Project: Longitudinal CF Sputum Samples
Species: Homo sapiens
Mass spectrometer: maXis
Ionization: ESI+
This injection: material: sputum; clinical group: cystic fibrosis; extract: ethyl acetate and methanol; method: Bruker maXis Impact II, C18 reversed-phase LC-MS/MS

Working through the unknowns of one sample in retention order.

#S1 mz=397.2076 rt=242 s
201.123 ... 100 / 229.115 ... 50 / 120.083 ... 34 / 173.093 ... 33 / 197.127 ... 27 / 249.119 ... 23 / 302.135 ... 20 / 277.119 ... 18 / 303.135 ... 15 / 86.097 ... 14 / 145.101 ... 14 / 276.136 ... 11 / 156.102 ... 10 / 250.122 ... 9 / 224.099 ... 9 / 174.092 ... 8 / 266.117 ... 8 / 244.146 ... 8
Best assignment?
Best ion formula, uncertain: C18H29N4O6+. A better scan would help confirm this.
Assigned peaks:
  266.117 C17H16NO2+ loss of CH13N3O4
  249.119 C8H17N4O5+ loss of C10H12O
  201.123 C9H17N2O3+ loss of C9H12N2O3
  197.127 C10H17N2O2+
  174.092 C11H12NO+
  156.102 C8H14NO2+
  145.101 C11H13+
  86.097 C5H12N+

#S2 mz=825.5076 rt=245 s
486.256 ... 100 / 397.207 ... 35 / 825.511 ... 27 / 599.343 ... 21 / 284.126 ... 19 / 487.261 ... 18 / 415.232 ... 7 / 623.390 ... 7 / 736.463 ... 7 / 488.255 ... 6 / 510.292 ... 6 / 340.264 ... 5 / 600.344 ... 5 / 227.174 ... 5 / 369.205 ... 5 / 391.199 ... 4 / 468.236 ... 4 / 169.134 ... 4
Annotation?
Best ion formula, uncertain: C39H69N8O11+.
Assigned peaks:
  825.511 C39H69N8O11+ (precursor)
  623.390 C33H55N2O9+
  599.343 C31H51O11+
  488.255 C17H38N5O11+
  486.256 C21H36N5O8+
  391.199 C20H23N8O+
  369.205 C23H29O4+
  284.126 C15H16N4O2+•

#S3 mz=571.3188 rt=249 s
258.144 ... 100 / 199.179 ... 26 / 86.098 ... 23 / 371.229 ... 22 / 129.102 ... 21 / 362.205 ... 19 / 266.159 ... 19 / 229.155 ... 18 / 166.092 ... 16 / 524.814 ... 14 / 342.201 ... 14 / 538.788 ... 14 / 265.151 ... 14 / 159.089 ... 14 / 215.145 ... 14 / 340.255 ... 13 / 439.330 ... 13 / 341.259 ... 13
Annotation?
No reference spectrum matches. Formula: undetermined. Small ions: 129.102 C6H13N2O+.

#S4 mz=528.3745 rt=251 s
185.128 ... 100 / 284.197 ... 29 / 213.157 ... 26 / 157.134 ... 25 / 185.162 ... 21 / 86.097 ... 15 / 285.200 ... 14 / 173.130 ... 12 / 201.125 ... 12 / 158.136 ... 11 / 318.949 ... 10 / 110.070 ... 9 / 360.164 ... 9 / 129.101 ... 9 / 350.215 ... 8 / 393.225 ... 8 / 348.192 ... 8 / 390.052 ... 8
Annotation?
Best ion formula, uncertain: C26H50N5O6+.
Structure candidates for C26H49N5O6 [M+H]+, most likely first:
  CC(C)CC(N)C(=O)NC(C(=O)NC(C)C(=O)NC(CC(C)C)C(=O)NC(CC(C)C)C(=O)O)C(C)C, p=0.15
  CCC(C)C(N)C(=O)NC(C(=O)NC(C)C(=O)NC(CC(C)C)C(=O)NC(C(=O)O)C(C)CC)C(C)C (in silico), p=0.03
  none of these, p=0.82
Assigned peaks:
  284.197 C14H26N3O3+
  185.128 C9H17N2O2+
  157.134 C8H17N2O+
  110.070 C5H8N3+

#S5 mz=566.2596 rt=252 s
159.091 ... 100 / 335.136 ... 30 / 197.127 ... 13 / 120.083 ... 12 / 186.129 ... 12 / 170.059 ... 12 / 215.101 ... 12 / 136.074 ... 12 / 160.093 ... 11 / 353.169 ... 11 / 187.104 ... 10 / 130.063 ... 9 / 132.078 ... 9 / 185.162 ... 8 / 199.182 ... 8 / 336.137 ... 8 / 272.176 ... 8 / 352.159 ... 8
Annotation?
Ion C29H36N5O7+, likely [M+H]+ of C29H35N5O7; structure open.
Assigned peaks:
  353.169 C15H23N5O5+•
  272.176 C16H22N3O+
  215.101 C7H13N5O3+•
  197.127 C8H15N5O+•
  170.059 C11H8NO+
  159.091 C10H11N2+
  136.074 C6H8N4+•

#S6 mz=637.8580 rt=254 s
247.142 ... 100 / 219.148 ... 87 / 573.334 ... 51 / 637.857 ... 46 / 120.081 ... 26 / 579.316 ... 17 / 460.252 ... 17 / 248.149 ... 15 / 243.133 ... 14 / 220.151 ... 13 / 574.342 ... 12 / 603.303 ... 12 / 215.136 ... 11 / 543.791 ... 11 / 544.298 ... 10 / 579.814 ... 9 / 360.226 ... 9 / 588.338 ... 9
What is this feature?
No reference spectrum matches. Formula: undetermined. Small ions: 120.081 C8H10N+. Often a marker: 120.081 (phenylalanine immonium); isomers are possible.

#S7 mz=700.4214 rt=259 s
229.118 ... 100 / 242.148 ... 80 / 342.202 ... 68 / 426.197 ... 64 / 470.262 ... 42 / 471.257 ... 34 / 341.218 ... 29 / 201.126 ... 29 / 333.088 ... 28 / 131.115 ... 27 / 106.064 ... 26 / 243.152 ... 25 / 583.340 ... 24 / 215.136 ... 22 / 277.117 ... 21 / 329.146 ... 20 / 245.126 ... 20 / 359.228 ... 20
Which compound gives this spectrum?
Ion formula C32H58N7O10+; adduct and structure open. Likely class: Carboxylic acids and derivatives. A better scan would help confirm this.
Assigned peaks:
  471.257 C24H39O9+
  470.262 C23H38N2O8+•
  426.197 C18H28N5O7+
  359.228 C16H31N4O5+
  341.218 C16H29N4O4+
  277.117 C14H17N2O4+
  229.118 C10H17N2O4+
  201.126 C12H15N3+•
  106.064 C7H8N+

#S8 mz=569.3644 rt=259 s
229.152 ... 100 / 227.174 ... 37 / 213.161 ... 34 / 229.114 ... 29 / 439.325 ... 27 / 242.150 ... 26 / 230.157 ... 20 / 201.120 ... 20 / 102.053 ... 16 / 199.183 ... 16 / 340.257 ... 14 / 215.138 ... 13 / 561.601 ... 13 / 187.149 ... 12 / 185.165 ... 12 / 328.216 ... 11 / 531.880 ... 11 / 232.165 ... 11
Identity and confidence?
Best ion formula, uncertain: C27H49N6O7+.

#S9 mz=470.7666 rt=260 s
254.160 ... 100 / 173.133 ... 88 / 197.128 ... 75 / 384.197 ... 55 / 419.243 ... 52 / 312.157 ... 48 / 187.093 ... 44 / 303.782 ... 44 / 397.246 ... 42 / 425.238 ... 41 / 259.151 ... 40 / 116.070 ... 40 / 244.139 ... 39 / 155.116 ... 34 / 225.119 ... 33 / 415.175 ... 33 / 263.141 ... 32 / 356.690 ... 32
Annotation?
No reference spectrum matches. Formula: undetermined. Small ions: 173.133 C13H17+.

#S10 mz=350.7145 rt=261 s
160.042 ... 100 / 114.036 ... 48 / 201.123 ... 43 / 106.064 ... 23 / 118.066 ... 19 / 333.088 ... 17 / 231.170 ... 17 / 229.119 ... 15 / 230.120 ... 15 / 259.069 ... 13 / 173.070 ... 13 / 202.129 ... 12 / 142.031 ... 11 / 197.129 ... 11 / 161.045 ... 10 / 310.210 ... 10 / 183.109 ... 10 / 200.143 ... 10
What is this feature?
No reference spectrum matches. Formula: undetermined.

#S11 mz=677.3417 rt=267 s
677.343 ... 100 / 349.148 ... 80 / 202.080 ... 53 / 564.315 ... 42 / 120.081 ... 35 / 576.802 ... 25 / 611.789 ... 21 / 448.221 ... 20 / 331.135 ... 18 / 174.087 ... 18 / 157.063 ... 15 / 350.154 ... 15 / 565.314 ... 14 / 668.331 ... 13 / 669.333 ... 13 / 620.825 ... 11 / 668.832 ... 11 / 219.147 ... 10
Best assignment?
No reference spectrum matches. Formula: undetermined. Small ions: 174.087 C6H12N3O3+, 120.081 C8H10N+. Often a marker: 120.081 (phenylalanine immonium); isomers are possible.

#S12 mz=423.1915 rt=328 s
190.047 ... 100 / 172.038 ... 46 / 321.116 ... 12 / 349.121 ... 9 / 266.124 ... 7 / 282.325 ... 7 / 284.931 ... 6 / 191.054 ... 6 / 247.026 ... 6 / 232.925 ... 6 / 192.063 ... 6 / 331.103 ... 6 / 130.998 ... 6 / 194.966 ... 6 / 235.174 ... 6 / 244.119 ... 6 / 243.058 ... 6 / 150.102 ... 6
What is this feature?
Best ion formula, uncertain: C24H27N2O5+. A better scan would help confirm this. Much of the strong signal is not assigned to this ion.

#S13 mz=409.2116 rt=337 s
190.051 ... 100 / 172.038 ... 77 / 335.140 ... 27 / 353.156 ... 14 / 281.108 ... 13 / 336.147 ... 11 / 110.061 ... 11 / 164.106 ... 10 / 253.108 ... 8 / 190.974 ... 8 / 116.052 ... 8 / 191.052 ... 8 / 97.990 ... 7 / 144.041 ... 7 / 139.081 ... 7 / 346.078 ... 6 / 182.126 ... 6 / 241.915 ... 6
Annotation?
Best ion formula, uncertain: C24H29N2O4+. A better scan would help confirm this.

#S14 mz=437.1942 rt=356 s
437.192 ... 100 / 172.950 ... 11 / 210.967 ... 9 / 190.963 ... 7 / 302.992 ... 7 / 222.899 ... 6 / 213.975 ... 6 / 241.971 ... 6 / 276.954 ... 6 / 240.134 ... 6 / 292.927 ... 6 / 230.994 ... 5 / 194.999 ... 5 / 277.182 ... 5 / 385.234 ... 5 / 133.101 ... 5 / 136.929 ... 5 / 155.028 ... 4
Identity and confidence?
Best ion formula, uncertain: C24H30NaO6+. A better scan would help confirm this.

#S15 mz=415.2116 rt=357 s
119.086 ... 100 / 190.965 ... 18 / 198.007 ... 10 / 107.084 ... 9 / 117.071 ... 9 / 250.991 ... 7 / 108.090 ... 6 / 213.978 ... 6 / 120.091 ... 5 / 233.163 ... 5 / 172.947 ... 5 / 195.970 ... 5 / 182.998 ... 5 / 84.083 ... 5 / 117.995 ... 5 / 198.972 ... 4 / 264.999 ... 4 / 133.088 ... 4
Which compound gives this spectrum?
Best ion formula, uncertain: C24H31O6+. A better scan would help confirm this.
Assigned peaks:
  119.086 C9H11+
  117.071 C9H9+

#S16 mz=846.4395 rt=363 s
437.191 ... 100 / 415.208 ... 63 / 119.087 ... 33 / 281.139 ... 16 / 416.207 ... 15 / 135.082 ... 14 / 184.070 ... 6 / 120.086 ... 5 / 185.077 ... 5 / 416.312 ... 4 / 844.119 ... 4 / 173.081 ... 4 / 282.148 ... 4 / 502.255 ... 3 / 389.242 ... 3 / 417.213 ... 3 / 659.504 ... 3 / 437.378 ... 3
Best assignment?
[2M+NH4]+ of C24H30O6; a weak lead is Austinoneol, C=C1C2(C)CC3=C(C)C4(C=CC(=O)OC4(C)C)CCC3(C)C1(C(=O)OC)C(=O)C2O or something close to it. Another ion of the same compound would help confirm this.
Assigned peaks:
  437.191 C33H25O+
  416.207 C23H30NO6+
  281.139 C15H21O5+

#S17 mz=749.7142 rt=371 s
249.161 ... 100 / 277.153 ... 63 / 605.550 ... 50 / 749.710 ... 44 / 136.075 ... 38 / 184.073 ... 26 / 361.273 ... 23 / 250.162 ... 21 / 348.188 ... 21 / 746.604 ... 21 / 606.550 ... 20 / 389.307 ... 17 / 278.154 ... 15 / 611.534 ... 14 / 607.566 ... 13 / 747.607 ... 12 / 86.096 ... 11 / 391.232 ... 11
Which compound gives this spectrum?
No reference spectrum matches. Formula: undetermined. Small ions: 136.075 C8H10NO+, 86.096 C5H12N+. Often a marker: 136.075 (tyrosine immonium); isomers are possible.

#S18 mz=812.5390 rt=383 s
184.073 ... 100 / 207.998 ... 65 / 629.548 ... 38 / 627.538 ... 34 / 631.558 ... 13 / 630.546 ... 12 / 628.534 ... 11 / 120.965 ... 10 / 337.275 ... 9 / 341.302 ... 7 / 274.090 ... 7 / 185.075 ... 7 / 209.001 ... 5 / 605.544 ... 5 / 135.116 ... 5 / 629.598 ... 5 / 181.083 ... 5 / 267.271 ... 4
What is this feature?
Probably PS 38:4, C44H78NO10P, as [M+H]+.
Assigned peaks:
  630.546 C40H72NO4+ loss of C4H7O6P
  629.548 C41H73O4+ loss of C3H6NO6P
  135.116 C10H15+

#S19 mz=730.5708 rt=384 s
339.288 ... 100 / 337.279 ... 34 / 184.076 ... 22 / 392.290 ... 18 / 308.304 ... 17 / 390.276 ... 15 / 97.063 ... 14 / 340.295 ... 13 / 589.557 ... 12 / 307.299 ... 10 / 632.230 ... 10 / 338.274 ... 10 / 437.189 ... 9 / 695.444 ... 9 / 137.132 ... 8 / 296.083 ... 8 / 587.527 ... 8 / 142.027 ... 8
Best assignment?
Best ion formula, uncertain: C41H81NO7P+. A better scan would help confirm this.
Assigned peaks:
  392.290 C24H40O4+•
  390.276 C20H41NO4P+
  339.288 C21H39O3+
  307.299 C21H39O+
  142.027 C2H9NO4P+
  137.132 C10H17+

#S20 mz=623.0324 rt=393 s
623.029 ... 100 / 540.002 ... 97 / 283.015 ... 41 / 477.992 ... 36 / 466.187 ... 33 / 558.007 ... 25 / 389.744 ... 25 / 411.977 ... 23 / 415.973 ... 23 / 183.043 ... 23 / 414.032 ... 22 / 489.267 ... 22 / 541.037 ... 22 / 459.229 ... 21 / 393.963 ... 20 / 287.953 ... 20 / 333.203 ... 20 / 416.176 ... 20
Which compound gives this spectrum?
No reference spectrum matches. Formula: undetermined.

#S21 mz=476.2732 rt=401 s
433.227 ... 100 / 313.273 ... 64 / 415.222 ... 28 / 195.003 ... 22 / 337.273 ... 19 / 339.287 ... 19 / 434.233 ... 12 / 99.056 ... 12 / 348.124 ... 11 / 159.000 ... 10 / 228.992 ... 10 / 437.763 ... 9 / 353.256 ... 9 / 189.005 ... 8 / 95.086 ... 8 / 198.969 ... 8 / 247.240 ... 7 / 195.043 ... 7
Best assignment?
Ion formula C21H44NNaO7P+; adduct and structure open.
Assigned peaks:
  415.222 C19H37NaO6P+ loss of C2H7NO
  339.287 C19H40NaO3+ loss of C2H4NO4P
  313.273 C19H37O3+ loss of C2H7NNaO4P
  195.003 C3H9NaO6P+
  95.086 C7H11+

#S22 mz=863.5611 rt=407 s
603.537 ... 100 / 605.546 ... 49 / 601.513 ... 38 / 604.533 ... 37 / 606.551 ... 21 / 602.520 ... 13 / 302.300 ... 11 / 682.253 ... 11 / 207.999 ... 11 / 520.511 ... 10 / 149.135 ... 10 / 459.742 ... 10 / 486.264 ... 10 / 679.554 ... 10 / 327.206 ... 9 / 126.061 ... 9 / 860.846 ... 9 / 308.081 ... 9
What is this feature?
Best ion formula, uncertain: C45H84O13P+.

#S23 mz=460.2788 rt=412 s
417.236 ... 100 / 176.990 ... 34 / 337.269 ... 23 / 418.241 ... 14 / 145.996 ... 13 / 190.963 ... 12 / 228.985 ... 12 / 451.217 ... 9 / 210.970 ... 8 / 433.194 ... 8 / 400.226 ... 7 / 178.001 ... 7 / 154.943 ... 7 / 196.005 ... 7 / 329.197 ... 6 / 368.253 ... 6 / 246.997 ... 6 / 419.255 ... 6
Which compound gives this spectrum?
A weak lead: LPE O-16:1, C21H44NO6P, [M+Na]+.

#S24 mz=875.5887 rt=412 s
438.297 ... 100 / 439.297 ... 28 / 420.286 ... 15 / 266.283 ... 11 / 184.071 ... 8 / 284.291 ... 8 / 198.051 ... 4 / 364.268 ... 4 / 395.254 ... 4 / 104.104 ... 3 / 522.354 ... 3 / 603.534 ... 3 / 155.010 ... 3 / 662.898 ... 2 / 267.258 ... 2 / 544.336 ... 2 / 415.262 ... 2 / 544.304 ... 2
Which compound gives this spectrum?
Best ion formula, uncertain: C42H89N2O12P2+. Another ion of the same compound would help confirm this.
Assigned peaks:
  439.297 C25H44O4P+
  438.297 C21H45NO6P+
  420.286 C21H43NO5P+
  198.051 C5H13NO5P+

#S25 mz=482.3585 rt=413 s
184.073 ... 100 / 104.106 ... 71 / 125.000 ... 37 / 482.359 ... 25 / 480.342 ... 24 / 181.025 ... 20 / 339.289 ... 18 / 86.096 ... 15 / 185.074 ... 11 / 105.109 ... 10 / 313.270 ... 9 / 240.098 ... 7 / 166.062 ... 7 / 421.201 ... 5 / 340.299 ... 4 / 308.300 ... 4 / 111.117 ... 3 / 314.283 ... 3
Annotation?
Probably LPC O-16:0, C24H52NO6P, as [M+H]+.
Assigned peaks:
  482.359 C24H53NO6P+ (precursor)
  339.289 C21H39O3+ loss of C3H14NO3P
  166.062 C5H13NO3P+
  125.000 C2H6O4P+
  104.106 C5H14NO+
  86.096 C5H12N+
